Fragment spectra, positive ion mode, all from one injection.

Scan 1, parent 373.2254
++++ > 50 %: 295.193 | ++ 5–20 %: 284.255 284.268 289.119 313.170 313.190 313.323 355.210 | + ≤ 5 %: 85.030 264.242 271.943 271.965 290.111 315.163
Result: Ranked ion formulas (unconfirmed): C25H29N2O+ (score 0.09, explains 34%). tR 2.2 min.

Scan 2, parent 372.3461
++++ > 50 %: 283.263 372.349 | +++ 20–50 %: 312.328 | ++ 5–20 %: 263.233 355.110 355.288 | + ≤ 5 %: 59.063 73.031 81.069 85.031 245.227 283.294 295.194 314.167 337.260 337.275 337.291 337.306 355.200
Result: Best ion formula, uncertain: C22H46NO3+. (p = 0.69). tR 2.2 min.
Assigned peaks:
  283.263 C18H35O2+ (loss of C4H11NO)
  312.328 C20H42NO+ (loss of C2H4O2)
  372.349 C22H46NO3+ (precursor)

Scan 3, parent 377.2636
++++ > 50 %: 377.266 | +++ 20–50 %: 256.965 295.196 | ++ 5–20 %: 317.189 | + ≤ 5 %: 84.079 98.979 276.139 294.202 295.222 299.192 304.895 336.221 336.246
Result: Best ion formula, uncertain: C21H38NaO4+. This ion alone may not settle the call. tR 2.2 min.

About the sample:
Run details: run type: pooled QC
Title: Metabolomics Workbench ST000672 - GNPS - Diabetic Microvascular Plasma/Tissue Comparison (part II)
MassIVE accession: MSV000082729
